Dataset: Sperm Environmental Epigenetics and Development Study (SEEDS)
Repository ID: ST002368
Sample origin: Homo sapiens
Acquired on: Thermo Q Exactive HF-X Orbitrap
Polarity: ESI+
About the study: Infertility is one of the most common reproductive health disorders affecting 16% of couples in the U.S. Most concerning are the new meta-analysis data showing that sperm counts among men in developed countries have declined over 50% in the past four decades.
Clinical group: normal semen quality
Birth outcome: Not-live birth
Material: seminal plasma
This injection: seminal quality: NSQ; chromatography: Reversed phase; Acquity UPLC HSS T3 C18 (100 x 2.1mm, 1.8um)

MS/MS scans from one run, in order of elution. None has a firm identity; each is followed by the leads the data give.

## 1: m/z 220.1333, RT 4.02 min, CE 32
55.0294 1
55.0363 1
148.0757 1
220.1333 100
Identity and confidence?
Tentative composition C13H18NO2+.

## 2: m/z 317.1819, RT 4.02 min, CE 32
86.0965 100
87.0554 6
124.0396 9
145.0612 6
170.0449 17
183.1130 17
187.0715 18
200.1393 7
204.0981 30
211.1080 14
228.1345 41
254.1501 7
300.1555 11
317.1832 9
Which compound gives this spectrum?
Tentatively Leu-Asn-Ala, CC(C)CC(N)C(=O)NC(CC(N)=O)C(=O)NC(C)C(=O)O or a related isomer (C13H24N4O5, [M+H]+). Likely class: Polypeptides.
Chance of each structure for C13H24N4O5 [M+H]+: Leu-Asn-Ala, CC(C)CC(N)C(=O)NC(CC(N)=O)C(=O)NC(C)C(=O)O, p=0.20; Ile-Asn-Ala, CCC(C)C(N)C(=O)NC(CC(N)=O)C(=O)NC(C)C(=O)O, p=0.13; not listed, p=0.67
Annotated peaks: 86.0965: C5H12N+; 87.0554: C3H7N2O+; 124.0396: C6H6NO2+; 145.0612: C5H9N2O3+; 170.0449: C7H8NO4+; 183.1130: C9H15N2O2+; 187.0715: C7H11N2O4+; 200.1393: C9H18N3O2+; 204.0981: C7H14N3O4+; 211.1080: C10H15N2O3+; 228.1345: C10H18N3O3+ (loss of C3H7NO2); 254.1501: C12H20N3O3+ (loss of CH5NO2); 300.1555: C13H22N3O5+ (loss of NH3); 317.1832: C13H25N4O5+ precursor

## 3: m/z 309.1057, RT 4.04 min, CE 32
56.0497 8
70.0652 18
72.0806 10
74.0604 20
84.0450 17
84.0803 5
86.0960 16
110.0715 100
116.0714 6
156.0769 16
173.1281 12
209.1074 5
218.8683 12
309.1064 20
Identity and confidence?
Tentative composition C12H18N2NaO6+. This ion alone may not settle the call.
